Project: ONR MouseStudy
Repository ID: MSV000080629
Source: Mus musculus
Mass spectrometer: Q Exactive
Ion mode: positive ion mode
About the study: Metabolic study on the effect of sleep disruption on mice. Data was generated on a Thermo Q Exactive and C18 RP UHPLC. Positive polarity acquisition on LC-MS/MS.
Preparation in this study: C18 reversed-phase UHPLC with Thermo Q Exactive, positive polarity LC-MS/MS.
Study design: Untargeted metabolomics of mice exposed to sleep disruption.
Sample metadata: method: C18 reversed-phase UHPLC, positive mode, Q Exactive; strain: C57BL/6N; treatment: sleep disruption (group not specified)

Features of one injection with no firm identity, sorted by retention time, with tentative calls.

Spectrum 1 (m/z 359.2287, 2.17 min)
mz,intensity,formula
69.0701,44,C5H9+
70.0655,819,C4H8N+
72.0811,260,C4H10N+
84.0809,286,C5H10N+
86.0966,999,C5H12N+
87.0552,38,
87.0997,43,
110.0715,35,
116.0706,323,C5H10NO2+
120.0808,261,C8H10N+
129.1021,42,C6H13N2O+
130.0865,142,C6H12NO2+
132.1021,79,C6H14NO2+
155.1177,145,C8H15N2O+
183.1131,190,C9H15N2O2+
200.1397,593,C9H18N3O2+
201.1236,107,C9H17N2O3+
201.1426,81,
213.1234,349,C10H17N2O3+
217.1339,297,C13H17N2O+
228.1352,150,C10H18N3O3+
245.1284,202,C14H17N2O2+
Which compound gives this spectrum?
[M+H]+ of C16H30N4O5; a weak lead is Asn-Leu-Ile, CCC(C)C(NC(=O)C(CC(C)C)NC(=O)C(N)CC(N)=O)C(=O)O or something close to it.

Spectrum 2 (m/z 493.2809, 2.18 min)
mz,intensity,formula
70.0655,66,C4H8N+
84.0809,105,C5H10N+
86.0966,69,C5H12N+
98.0965,197,C6H12N+
100.0758,100,C5H10NO+
112.1122,96,C7H14N+
116.0707,57,C5H10NO2+
119.0492,170,C8H7O+
120.0573,90,C8H8O+•
129.1386,81,C7H17N2+
155.1179,373,C8H15N2O+
212.1757,70,C11H22N3O+
214.1917,98,C11H24N3O+
229.2024,180,C11H25N4O+
251.0700,231,C16H11O3+
265.0857,566,C17H13O3+
266.0893,113,
322.1437,62,C20H20NO3+
450.2397,61,C26H32N3O4+
464.2538,84,C27H34N3O4+
476.2535,55,C28H34N3O4+
493.2812,999,C28H37N4O4+ (precursor)
Best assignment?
[M+H]+ of C28H36N4O4; a weak lead is O=C1C2c3cc(ccc3OC2c2ccc(O)cc2)C2CC(O)=NCCCN1CCCCNCCCN2 or something close to it.
Chance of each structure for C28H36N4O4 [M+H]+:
0.35 O=C1C2c3cc(ccc3OC2c2ccc(O)cc2)C2CC(O)=NCCCN1CCCCNCCCN2
0.12 O=C1CC2NCCCNCCCCN(CCCN1)C(=O)C=Cc1ccc(O)c(c1)Oc1ccc2cc1
0.11 O=C1CC2NCCCNCCCCN(CCCN1)C(=O)C1c3c(cccc32)OC1c1ccc(O)cc1
0.06 O=C1CC2NCCCCNCCCN(CCCN1)C(=O)C1c3cc2ccc3OC1c1ccc(O)cc1
0.36 not listed

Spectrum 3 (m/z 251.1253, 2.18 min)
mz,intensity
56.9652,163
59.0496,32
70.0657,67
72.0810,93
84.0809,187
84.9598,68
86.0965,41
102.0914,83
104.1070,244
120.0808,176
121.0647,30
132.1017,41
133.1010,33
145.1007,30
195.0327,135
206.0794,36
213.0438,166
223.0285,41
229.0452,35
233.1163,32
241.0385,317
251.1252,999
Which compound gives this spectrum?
Low-mass fragments fit 145.1007 C11H13+, 120.0808 C8H10N+, 104.1070 C5H14NO+, 86.0965 C5H12N+, 84.0809 C5H10N+, 72.0810 C4H10N+, 70.0657 C4H8N+, 59.0496 C3H7O+. Often a marker: 120.0808 (phenylalanine immonium), 104.1070 (choline), 84.0809 (lysine or pipecolate immonium); isomers are possible.

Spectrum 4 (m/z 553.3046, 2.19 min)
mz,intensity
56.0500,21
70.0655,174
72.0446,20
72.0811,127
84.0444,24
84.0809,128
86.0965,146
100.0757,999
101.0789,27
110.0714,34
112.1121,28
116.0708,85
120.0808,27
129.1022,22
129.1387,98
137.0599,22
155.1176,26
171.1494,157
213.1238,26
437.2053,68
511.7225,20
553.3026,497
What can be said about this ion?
Low-mass fragments fit 129.1387 C7H17N2+, 116.0708 C5H10NO2+, 86.0965 C5H12N+, 84.0809 C5H10N+, 72.0811 C4H10N+, 70.0655 C4H8N+. Often a marker: 70.0655 (proline immonium); isomers are possible.

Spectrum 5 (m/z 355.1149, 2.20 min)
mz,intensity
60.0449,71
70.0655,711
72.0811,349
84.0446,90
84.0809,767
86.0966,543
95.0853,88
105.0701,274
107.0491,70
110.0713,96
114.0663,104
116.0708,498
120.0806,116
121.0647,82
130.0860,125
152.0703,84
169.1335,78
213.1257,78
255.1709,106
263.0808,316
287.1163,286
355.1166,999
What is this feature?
Low-mass fragments fit 120.0806 C8H10N+, 116.0708 C5H10NO2+, 105.0701 C8H9+, 95.0853 C7H11+, 86.0966 C5H12N+, 84.0809 C5H10N+, 84.0446 C4H6NO+, 72.0811 C4H10N+, 70.0655 C4H8N+, 60.0449 C2H6NO+. Often a marker: 120.0806 (phenylalanine immonium), 86.0966 (leucine or isoleucine immonium), 84.0809 (lysine or pipecolate immonium); isomers are possible.

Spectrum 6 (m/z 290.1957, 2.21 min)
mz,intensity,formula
69.0702,230,C5H9+
70.0655,650,C4H8N+
72.0811,937,C4H10N+
81.0701,386,C6H9+
84.0809,746,C5H10N+
86.0966,684,C5H12N+
91.0542,196,C7H7+
95.0856,392,C7H11+
98.0600,999,C5H8NO+
105.0699,193,C8H9+
114.1026,496,
115.0866,198,
116.0704,340,C5H10NO2+
121.1012,198,C9H13+
131.0855,204,C10H11+
131.1293,891,
132.0116,222,
146.0600,210,C9H8NO+
157.1085,524,
219.1129,384,
243.1481,200,
271.0906,189,
What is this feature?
Ion formula probably C14H28NO5+.

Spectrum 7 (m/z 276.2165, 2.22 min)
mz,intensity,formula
70.0655,328,C4H8N+
72.0811,956,C4H10N+
81.0700,295,C6H9+
84.0809,616,C5H10N+
86.0964,394,C5H12N+
95.0855,203,C7H11+
98.0601,490,C5H8NO+
107.0491,298,C7H7O+
114.1027,267,
120.0810,326,C8H10N+
130.0863,344,C6H12NO2+
131.1293,650,
135.1171,182,C10H15+
172.1128,329,
195.1384,224,C12H19O2+
212.1650,239,C12H22NO2+
223.1327,265,
229.1337,219,
240.1597,999,
253.0389,261,
258.1699,539,
271.0490,296,
What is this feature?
Ion formula probably C14H30NO4+. This scan alone may not settle the call.

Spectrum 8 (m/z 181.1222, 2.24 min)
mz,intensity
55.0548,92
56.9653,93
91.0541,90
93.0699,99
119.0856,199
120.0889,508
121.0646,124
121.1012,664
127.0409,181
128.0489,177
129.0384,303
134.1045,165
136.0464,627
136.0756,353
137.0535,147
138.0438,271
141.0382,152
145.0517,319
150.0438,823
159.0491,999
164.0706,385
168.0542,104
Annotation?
The ion is C11H17O2+. Much of the strong signal is not assigned to this ion.
